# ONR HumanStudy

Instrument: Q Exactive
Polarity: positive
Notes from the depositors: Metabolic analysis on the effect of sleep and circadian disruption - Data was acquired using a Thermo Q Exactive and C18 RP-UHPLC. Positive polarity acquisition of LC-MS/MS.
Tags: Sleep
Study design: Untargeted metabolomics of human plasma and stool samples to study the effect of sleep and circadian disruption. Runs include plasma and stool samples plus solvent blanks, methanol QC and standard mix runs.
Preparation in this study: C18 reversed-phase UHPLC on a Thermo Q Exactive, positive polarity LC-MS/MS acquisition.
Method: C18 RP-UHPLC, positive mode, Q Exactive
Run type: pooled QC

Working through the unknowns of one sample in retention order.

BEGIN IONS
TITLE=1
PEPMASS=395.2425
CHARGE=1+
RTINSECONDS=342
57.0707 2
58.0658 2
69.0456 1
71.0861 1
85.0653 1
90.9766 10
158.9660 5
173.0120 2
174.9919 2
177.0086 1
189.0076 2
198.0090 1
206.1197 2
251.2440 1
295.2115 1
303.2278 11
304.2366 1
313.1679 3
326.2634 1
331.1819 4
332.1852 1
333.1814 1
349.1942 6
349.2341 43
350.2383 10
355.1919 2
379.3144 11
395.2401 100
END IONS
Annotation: Main product ions: 349.2341 C19H34NaO4+, 303.2278 C18H32NaO2+. Tentative composition C20H36NaO6+. Estimated probability 0.66.

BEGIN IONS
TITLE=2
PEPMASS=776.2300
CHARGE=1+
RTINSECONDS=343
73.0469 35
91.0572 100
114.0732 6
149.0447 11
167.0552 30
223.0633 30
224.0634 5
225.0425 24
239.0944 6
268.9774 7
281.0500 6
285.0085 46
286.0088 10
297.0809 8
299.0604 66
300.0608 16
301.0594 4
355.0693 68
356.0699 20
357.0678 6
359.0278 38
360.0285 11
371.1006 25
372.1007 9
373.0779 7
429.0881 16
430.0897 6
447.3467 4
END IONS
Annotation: Likely siloxane background ion. Estimated probability 0.95.

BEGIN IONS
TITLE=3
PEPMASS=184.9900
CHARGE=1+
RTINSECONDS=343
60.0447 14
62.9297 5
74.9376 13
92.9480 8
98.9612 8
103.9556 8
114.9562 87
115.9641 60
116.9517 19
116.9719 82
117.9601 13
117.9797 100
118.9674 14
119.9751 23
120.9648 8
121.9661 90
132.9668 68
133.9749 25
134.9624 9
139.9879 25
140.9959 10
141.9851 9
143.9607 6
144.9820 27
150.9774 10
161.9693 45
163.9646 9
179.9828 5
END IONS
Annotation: Likely inorganic or metal-containing ion. Estimated probability 0.80.

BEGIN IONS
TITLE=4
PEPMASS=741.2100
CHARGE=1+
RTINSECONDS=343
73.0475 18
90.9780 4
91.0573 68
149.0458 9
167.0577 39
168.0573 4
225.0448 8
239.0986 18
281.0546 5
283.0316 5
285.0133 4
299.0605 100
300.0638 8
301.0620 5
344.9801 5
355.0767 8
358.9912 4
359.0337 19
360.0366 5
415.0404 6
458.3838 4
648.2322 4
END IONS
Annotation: Likely siloxane background ion. Estimated probability 0.95.

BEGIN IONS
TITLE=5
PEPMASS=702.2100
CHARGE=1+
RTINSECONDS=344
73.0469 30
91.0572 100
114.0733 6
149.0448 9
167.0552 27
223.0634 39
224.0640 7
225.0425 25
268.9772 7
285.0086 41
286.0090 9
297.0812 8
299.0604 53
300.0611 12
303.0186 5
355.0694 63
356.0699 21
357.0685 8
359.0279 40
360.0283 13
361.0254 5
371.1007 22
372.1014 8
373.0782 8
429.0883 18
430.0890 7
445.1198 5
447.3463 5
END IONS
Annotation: Likely siloxane background ion. Estimated probability 0.95.

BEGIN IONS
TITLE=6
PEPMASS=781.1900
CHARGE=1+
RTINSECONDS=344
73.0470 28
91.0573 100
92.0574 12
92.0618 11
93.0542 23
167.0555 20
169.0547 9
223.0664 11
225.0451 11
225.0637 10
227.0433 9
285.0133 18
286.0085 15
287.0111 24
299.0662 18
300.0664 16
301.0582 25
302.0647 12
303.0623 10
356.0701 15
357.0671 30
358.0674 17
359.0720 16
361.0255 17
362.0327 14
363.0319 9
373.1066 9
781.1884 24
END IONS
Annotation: No confident match or formula.

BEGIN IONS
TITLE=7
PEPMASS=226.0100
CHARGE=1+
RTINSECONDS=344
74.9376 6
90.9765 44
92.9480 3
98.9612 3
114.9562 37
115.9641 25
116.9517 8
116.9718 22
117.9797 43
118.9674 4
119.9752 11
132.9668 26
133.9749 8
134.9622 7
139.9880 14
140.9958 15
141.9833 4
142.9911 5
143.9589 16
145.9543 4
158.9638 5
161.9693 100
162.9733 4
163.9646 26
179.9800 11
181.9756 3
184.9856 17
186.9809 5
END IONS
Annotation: Likely inorganic or metal-containing ion. Estimated probability 0.80.

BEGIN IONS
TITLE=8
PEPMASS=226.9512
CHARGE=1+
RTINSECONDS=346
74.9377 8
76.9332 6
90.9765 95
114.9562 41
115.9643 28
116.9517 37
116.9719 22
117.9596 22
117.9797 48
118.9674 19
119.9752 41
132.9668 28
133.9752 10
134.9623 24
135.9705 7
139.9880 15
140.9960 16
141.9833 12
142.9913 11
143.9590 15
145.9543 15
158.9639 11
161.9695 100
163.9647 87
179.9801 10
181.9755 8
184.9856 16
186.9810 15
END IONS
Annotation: Likely inorganic or metal-containing ion. Estimated probability 0.80.

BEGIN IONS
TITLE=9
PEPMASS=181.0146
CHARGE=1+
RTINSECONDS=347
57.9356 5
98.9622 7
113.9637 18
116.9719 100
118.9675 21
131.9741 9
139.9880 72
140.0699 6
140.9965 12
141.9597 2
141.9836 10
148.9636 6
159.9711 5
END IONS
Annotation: Likely inorganic or metal-containing ion. Estimated probability 0.80.

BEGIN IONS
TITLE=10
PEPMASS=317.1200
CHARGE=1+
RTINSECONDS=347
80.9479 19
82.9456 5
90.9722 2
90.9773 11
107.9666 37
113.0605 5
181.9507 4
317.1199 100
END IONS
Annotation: Tentative composition C12H22NaO8+. This ion alone may not settle the call.

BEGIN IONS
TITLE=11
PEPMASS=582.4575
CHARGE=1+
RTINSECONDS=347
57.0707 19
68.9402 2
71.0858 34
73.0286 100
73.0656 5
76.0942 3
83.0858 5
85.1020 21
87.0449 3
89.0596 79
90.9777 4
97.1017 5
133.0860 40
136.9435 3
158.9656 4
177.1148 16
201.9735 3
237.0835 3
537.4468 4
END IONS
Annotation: Fragments: 133.0860 C6H13O3+, 89.0596 C4H9O2+, 73.0286 C3H5O2+, 71.0858 C5H11+. Ion C30H64NO9+, likely [M+NH4]+ of C30H60O9; structure open. Estimated probability 0.83.

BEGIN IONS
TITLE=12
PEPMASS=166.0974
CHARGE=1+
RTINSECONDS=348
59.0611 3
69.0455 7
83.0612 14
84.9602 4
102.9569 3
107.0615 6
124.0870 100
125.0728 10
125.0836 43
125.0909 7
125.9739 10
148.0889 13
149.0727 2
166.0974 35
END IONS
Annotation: Precursor loses C2H2O to 124.0870. Main product ions: 124.0870 C6H10N3+, 83.0612 C4H7N2+. Ion C8H12N3O+, likely [M+H]+ of C8H11N3O; structure open. Estimated probability 0.88.
Structure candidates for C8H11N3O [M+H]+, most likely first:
- N-(2,5-dimethylpyrimidin-4-yl)acetamide, CC(=O)Nc1nc(C)ncc1C (in silico) (9%)
- CC(=O)Nc1cnc(C)nc1C (in silico) (4%)
- CC(=O)Nc1nc(C)cnc1C (in silico) (4%)
- other (83%)

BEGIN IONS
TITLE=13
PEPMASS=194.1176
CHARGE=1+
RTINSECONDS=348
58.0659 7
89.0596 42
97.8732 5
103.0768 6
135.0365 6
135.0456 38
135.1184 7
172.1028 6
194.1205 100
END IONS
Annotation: Precursor loses C3H9N to 135.0456.

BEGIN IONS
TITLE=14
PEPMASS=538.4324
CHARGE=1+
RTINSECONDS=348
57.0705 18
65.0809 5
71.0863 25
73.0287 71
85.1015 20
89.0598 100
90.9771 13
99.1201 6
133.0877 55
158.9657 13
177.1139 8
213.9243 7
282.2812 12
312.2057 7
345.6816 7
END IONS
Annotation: Fragment formulas: 282.2812 C18H36NO+, 85.1015 C6H13+, 73.0287 C3H5O2+, 71.0863 C5H11+, 57.0705 C4H9+. Tentative composition C28H60NO8+. Estimated probability 0.74.

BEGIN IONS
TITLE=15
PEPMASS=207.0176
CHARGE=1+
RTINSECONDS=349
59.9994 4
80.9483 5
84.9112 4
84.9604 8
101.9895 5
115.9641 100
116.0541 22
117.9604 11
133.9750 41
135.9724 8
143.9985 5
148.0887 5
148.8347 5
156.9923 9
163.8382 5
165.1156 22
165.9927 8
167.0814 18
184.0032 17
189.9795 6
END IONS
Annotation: Likely inorganic or metal-containing ion. This scan alone may not settle the call. Estimated probability 0.78.

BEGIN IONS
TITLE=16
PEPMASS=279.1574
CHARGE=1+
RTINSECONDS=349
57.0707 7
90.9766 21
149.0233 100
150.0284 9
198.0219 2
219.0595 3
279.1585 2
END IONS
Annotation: Candidate ion formulas, none certain: C16H23O4+ (score 0.25, explains 43%).

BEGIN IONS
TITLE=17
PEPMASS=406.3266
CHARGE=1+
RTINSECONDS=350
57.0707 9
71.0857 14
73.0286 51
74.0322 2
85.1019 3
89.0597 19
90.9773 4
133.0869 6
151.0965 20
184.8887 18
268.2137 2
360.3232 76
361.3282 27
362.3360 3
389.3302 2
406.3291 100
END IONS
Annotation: Precursor loses CH2O2 to 360.3232. Tentative composition C23H45NNaO3+. This ion alone may not settle the call. Estimated probability 0.67.

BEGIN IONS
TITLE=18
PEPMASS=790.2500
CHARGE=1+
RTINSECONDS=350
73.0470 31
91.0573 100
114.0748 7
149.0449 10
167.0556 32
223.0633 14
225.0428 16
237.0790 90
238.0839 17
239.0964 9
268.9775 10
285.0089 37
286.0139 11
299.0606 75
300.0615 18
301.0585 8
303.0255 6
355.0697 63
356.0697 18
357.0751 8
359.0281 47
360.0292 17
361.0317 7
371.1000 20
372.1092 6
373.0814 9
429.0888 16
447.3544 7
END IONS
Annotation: Likely siloxane background ion. Estimated probability 0.95.

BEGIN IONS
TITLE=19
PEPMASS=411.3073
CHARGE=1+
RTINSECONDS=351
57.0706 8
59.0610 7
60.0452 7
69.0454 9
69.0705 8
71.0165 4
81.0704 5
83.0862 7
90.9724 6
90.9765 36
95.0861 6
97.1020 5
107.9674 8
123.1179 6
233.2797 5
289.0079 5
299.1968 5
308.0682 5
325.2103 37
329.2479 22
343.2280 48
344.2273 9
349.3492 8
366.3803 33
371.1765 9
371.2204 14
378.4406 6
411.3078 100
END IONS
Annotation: Tentative composition C24H43O5+. This scan alone may not settle the call.
